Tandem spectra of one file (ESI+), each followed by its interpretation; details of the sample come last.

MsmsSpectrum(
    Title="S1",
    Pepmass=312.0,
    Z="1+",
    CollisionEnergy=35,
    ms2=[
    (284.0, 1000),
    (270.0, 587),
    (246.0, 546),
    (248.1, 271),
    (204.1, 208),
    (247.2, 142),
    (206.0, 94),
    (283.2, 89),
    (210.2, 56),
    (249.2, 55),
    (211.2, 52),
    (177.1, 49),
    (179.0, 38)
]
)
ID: Likely inorganic or metal-containing ion. This scan alone may not settle the call. Estimated probability 0.78. Retention time: 2.2 min.

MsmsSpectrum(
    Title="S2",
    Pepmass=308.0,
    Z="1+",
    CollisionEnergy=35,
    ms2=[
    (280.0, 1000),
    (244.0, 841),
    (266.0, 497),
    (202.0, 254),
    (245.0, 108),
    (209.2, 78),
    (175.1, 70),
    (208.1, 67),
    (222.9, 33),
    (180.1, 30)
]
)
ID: Likely inorganic or metal-containing ion. This scan alone may not settle the call. Estimated probability 0.78. Retention time: 2.2 min.

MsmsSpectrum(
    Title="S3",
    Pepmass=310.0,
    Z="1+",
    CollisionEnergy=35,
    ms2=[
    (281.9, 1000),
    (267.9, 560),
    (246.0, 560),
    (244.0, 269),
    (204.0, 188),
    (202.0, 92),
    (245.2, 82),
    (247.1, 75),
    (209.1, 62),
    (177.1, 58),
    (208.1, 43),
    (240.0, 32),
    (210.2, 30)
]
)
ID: Likely inorganic or metal-containing ion. This scan alone may not settle the call. Estimated probability 0.78. Retention time: 2.2 min.

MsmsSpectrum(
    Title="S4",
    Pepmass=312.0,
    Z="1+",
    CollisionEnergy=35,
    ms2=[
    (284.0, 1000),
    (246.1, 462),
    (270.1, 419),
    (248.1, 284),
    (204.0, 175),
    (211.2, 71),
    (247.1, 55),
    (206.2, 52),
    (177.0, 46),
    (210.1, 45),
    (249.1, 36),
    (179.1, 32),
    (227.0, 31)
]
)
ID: Likely inorganic or metal-containing ion. This scan alone may not settle the call. Estimated probability 0.78. Retention time: 2.2 min.

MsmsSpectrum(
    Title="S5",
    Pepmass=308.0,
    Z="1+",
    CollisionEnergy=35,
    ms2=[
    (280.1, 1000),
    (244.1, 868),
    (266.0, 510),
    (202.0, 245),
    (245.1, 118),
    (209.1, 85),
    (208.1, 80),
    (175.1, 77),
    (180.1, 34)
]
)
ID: Likely inorganic or metal-containing ion. This scan alone may not settle the call. Estimated probability 0.78. Retention time: 2.2 min.

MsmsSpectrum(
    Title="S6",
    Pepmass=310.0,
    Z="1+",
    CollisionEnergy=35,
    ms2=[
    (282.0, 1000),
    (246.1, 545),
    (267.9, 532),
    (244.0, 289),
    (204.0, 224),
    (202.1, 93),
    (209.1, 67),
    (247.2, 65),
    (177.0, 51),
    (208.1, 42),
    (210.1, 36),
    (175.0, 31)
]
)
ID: Likely inorganic or metal-containing ion. This scan alone may not settle the call. Estimated probability 0.78. Retention time: 2.2 min.

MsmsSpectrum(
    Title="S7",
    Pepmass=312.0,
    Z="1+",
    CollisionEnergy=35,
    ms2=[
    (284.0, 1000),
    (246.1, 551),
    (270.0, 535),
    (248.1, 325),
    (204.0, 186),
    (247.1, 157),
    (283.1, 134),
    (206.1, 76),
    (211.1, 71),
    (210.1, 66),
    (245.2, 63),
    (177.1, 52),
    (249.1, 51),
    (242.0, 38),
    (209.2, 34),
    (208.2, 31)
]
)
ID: Likely inorganic or metal-containing ion. This scan alone may not settle the call. Estimated probability 0.78. Retention time: 2.2 min.

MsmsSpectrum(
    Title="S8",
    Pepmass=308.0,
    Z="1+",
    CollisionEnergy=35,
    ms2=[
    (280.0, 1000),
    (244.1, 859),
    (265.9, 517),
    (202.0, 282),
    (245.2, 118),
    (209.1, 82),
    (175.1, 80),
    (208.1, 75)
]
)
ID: Likely inorganic or metal-containing ion. This scan alone may not settle the call. Estimated probability 0.78. Retention time: 2.2 min.

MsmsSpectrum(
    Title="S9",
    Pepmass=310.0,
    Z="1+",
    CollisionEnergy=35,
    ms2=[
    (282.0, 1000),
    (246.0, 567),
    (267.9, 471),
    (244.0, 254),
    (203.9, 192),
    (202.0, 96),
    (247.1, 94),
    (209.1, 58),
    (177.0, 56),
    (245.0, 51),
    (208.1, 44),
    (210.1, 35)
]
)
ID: Likely inorganic or metal-containing ion. This scan alone may not settle the call. Estimated probability 0.78. Retention time: 2.3 min.

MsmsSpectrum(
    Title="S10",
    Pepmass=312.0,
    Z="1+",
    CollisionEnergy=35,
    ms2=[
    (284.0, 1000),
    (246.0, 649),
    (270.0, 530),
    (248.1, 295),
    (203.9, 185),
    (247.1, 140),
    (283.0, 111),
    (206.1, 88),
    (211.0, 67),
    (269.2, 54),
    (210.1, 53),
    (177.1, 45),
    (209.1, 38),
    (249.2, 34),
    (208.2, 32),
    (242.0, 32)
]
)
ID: Likely inorganic or metal-containing ion. This scan alone may not settle the call. Estimated probability 0.78. Retention time: 2.3 min.

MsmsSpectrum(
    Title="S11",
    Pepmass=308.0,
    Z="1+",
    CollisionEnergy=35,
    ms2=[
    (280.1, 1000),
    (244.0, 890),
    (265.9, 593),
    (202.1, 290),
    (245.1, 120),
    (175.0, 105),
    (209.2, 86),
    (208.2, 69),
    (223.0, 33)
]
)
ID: Likely inorganic or metal-containing ion. This scan alone may not settle the call. Estimated probability 0.78. Retention time: 2.3 min.

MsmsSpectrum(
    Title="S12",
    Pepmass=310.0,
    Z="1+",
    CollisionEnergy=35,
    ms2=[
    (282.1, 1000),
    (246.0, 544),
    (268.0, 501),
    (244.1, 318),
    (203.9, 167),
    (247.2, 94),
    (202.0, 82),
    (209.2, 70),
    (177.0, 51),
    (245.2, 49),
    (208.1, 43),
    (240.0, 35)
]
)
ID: Likely inorganic or metal-containing ion. This scan alone may not settle the call. Estimated probability 0.78. Retention time: 2.3 min.

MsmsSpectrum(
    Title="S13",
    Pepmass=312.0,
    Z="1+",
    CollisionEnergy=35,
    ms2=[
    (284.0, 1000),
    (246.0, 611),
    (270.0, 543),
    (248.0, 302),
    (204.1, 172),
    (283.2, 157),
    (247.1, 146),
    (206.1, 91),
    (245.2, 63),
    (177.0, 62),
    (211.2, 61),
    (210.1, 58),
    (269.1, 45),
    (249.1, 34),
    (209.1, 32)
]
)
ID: Likely inorganic or metal-containing ion. This scan alone may not settle the call. Estimated probability 0.78. Retention time: 2.3 min.

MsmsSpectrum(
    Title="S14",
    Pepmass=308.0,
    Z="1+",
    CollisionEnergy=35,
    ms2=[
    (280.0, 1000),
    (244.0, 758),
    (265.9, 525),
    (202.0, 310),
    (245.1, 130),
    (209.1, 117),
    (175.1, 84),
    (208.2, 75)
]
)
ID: Likely inorganic or metal-containing ion. This scan alone may not settle the call. Estimated probability 0.78. Retention time: 2.3 min.

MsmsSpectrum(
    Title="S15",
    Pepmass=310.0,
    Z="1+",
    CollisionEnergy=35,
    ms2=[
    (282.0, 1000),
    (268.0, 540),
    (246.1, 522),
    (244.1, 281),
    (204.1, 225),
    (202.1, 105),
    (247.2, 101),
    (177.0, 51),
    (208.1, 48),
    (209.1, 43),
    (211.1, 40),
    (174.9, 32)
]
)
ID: Likely inorganic or metal-containing ion. This scan alone may not settle the call. Estimated probability 0.78. Retention time: 2.3 min.

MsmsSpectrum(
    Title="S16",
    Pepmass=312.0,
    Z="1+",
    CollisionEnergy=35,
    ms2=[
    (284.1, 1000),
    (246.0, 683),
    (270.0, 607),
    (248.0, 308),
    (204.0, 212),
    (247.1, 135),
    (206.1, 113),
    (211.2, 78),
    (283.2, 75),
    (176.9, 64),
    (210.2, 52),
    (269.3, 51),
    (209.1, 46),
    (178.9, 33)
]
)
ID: Likely inorganic or metal-containing ion. This scan alone may not settle the call. Estimated probability 0.78. Retention time: 2.3 min.

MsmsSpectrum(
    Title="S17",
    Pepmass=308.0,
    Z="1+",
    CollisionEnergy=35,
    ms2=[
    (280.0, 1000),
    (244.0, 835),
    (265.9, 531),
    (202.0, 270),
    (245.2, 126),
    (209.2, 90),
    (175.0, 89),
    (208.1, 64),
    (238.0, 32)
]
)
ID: Likely inorganic or metal-containing ion. This scan alone may not settle the call. Estimated probability 0.78. Retention time: 2.4 min.

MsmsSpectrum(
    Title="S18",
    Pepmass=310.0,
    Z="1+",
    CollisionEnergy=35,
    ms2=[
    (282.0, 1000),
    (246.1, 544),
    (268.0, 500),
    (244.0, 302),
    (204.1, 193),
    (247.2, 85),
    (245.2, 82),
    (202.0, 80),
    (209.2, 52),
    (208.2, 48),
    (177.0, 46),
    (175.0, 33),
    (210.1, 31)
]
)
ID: Likely inorganic or metal-containing ion. This scan alone may not settle the call. Estimated probability 0.78. Retention time: 2.4 min.

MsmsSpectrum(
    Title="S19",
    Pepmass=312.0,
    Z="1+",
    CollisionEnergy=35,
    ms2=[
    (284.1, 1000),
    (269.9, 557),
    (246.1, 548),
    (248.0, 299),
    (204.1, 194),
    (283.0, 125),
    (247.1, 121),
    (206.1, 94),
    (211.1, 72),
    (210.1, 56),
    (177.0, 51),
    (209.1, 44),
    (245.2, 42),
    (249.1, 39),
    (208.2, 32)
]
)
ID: Likely inorganic or metal-containing ion. This scan alone may not settle the call. Estimated probability 0.78. Retention time: 2.4 min.

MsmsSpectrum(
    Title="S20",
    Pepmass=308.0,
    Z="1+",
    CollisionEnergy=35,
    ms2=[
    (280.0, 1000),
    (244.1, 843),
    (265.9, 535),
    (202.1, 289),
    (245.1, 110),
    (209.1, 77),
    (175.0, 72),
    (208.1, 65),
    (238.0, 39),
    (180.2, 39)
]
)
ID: Likely inorganic or metal-containing ion. This scan alone may not settle the call. Estimated probability 0.78. Retention time: 2.4 min.

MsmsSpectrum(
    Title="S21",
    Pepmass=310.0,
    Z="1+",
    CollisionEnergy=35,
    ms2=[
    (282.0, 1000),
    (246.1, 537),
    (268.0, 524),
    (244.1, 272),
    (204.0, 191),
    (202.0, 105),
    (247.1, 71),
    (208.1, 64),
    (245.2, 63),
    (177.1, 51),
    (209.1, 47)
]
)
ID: Likely inorganic or metal-containing ion. This scan alone may not settle the call. Estimated probability 0.78. Retention time: 2.4 min.

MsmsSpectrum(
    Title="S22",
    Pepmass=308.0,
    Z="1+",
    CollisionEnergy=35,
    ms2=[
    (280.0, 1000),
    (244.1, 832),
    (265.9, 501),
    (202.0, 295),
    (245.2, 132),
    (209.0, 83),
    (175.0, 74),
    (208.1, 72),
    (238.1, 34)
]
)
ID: Likely inorganic or metal-containing ion. This scan alone may not settle the call. Estimated probability 0.78. Retention time: 2.4 min.

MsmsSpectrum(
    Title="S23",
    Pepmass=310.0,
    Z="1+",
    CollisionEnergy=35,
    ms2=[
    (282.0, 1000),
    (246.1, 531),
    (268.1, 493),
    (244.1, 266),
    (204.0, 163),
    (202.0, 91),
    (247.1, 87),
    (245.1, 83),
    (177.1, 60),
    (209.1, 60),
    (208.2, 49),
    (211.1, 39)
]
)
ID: Likely inorganic or metal-containing ion. This scan alone may not settle the call. Estimated probability 0.78. Retention time: 2.4 min.

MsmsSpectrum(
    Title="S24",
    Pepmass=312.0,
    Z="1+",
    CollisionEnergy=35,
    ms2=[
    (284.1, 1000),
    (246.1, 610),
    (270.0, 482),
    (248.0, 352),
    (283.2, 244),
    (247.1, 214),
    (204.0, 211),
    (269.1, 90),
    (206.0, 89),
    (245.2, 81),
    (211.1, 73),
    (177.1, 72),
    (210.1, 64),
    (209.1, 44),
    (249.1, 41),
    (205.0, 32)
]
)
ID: Likely inorganic or metal-containing ion. This scan alone may not settle the call. Estimated probability 0.78. Retention time: 2.4 min.

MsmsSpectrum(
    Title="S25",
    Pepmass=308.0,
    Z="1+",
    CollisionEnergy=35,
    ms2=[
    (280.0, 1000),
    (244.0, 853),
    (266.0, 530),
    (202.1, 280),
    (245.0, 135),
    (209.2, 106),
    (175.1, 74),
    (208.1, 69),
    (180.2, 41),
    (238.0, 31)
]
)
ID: Likely inorganic or metal-containing ion. This scan alone may not settle the call. Estimated probability 0.78. Retention time: 2.4 min.

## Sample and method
Source given for the study: Brassica oleracea var. capitata
Mass spectrometer: LTQ-FT (Thermo Fisher Scientific)
Sample: cultivar: Kinkei201gou; organism: Brassica oleracea var. capitata; tissue: leaf
Data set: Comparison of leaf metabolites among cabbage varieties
